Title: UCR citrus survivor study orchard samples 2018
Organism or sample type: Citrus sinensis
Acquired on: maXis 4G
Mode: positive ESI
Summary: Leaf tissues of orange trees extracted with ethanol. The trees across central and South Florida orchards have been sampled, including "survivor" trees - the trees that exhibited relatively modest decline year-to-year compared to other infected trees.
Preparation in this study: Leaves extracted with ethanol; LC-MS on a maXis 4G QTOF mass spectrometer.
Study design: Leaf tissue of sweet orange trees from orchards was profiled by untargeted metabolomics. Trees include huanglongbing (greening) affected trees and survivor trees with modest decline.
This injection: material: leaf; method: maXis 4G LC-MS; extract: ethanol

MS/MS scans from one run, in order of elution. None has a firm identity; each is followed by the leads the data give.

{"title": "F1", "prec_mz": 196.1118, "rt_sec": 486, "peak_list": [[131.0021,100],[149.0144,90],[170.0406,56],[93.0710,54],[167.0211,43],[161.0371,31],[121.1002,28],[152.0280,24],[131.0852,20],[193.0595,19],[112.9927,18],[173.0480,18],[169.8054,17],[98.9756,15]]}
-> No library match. No confident formula.

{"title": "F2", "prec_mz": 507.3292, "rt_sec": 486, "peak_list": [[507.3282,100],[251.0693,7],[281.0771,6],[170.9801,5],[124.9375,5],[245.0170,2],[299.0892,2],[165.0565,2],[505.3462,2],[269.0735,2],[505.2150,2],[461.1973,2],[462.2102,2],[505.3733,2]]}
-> Best ion formula, uncertain: C27H48NaO7+. This ion alone may not settle the call.

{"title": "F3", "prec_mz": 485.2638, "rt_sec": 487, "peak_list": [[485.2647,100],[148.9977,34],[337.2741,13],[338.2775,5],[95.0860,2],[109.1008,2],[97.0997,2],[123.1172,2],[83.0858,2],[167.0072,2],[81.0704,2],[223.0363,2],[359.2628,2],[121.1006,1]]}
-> [M+Na]+ of C23H43O7P; a weak lead is CCCCCC=CCC=CCCCCCCCC(=O)OCC(O)COP(=O)(O)OCC or something close to it. Class: Glycerophospholipids. Estimated probability 0.52.
Peak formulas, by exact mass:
m/z 81.0704 C6H9+
m/z 83.0858 C6H11+
m/z 95.0860 C7H11+
m/z 109.1008 C8H13+
m/z 121.1006 C9H13+
m/z 123.1172 C9H15+
m/z 148.9977 C2H7NaO4P+
m/z 167.0072 C2H9NaO5P+
m/z 337.2741 C21H37O3+
m/z 485.2647 C23H43NaO7P+ precursor
Possible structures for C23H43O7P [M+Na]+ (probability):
CCCCCC=CCC=CCCCCCCCC(=O)OCC(O)COP(=O)(O)OCC: 0.35
CCCCCC=CCC=CCCCCCCCC(=O)OCC(O)COP(=O)(OC)OC (in silico): 0.07
none of these: 0.58

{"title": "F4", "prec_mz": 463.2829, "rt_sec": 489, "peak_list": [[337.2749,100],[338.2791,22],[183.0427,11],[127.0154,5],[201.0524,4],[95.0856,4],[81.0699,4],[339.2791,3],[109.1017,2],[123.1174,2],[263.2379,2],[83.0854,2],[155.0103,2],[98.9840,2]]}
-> [M+H]+ of C23H43O7P; a weak lead is CCCCCC=CCC=CCCCCCCCC(=O)OCC(O)COP(=O)(O)OCC or something close to it. Class: Glycerophospholipids. Estimated probability 0.52.
Peak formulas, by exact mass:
m/z 127.0154 C2H8O4P+
m/z 183.0427 C5H12O5P+
m/z 201.0524 C5H14O6P+
m/z 337.2749 C21H37O3+
Possible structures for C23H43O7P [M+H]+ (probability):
CCCCCC=CCC=CCCCCCCCC(=O)OCC(O)COP(=O)(O)OCC: 0.41
CCCCCC=CCC=CCCCCCCCC(=O)OC(CO)COP(=O)(O)OCC (in silico): 0.05
none of these: 0.54

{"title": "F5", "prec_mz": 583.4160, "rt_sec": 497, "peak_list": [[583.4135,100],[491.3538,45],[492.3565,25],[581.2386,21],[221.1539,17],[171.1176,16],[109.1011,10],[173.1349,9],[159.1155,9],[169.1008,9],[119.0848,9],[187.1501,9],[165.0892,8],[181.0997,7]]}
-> Best ion formula, uncertain: C40H55O3+. Estimated probability 0.69.
Peak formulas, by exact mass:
m/z 109.1011 C8H13+
m/z 119.0848 C9H11+
m/z 169.1008 C13H13+
m/z 171.1176 C13H15+
m/z 221.1539 C14H21O2+
m/z 491.3538 C33H47O3+ (C7H8 lost)
m/z 583.4135 C40H55O3+ precursor
Possible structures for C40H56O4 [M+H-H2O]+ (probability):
violaxanthin, CC(C=CC=C(C)C=CC12OC1(C)CC(O)CC2(C)C)=CC=CC=C(C)C=CC=C(C)C=CC12OC1(C)CC(O)CC2(C)C: 0.32
9'-cis-neoxanthin, CC(C=C=C1C(C)(C)CC(O)CC1(C)O)=CC=CC(C)=CC=CC=C(C)C=CC=C(C)C=CC12OC1(C)CC(O)CC2(C)C: 0.05
none of these: 0.63

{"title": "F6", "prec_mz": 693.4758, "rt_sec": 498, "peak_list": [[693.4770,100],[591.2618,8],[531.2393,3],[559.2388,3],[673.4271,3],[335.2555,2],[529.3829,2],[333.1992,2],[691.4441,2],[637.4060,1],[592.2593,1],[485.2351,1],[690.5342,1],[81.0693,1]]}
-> Best ion formula, uncertain: C34H70NaO12+. This ion alone may not settle the call.

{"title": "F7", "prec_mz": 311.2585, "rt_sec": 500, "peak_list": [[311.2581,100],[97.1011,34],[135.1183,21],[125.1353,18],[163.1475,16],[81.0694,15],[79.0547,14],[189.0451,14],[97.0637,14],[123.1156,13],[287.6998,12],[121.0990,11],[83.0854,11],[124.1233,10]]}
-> Ion formula C19H35O3+; adduct and structure open.

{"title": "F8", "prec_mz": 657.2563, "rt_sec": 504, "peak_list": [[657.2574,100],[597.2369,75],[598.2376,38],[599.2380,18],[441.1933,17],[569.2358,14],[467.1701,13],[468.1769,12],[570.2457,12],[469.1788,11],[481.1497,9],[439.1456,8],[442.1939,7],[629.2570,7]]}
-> Best ion formula, uncertain: C35H37N4O9+. This scan alone may not settle the call.

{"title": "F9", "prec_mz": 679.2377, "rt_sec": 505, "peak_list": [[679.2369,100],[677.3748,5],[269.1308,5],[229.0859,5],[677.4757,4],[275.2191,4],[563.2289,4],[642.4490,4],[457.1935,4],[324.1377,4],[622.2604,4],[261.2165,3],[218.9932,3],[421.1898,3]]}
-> Best ion formula, uncertain: C35H36N4NaO9+. This ion alone may not settle the call.

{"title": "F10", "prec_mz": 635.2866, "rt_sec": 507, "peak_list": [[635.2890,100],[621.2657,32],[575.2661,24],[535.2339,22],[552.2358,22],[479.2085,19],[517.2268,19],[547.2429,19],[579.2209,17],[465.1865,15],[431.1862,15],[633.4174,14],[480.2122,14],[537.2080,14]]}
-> Best ion formula, uncertain: C37H39N4O6+. This ion alone may not settle the call. Estimated probability 0.58.
Peak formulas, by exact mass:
m/z 465.1865 C34H25O2+
m/z 479.2085 C29H27N4O3+
m/z 480.2122 C26H30N3O6+
m/z 517.2268 C34H31NO4+•
m/z 535.2339 C32H31N4O4+
m/z 552.2358 C32H32N4O5+•
m/z 575.2661 C35H35N4O4+ (C2H4O2 lost)
m/z 635.2890 C37H39N4O6+ precursor

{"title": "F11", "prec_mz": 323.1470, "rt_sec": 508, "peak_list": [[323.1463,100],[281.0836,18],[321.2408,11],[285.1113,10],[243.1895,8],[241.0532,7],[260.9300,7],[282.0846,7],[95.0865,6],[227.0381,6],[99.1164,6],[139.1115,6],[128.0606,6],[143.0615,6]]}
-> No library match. No confident formula. Losses from the precursor: SO3 to 243.1895. By mass alone: 139.1115 C9H15O+, 99.1164 C7H15+.

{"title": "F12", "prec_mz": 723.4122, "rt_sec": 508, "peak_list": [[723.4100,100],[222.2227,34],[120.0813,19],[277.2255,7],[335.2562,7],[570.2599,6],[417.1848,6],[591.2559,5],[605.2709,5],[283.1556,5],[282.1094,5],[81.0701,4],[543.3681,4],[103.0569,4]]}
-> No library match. No confident formula. By mass alone: 120.0813 C8H10N+, 81.0701 C6H9+.

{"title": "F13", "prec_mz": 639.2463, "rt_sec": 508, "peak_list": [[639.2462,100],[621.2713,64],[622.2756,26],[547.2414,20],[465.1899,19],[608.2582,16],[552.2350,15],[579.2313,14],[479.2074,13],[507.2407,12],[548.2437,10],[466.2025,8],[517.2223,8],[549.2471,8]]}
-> Ion formula C35H35N4O8+; adduct and structure open. This scan alone may not settle the call.

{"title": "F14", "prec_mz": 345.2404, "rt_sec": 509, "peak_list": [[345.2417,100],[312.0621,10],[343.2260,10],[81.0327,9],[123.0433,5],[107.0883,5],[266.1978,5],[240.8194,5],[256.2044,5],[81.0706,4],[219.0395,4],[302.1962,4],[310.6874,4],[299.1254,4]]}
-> Best ion formula, uncertain: C20H34NaO3+. This scan alone may not settle the call.

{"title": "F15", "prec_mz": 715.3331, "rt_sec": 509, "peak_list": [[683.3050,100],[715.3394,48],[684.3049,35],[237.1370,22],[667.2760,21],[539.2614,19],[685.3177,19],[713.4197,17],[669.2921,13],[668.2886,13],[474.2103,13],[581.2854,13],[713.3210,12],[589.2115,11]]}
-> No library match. No confident formula. Losses from the precursor: CH4O to 683.3050, C2H6O to 669.2921.
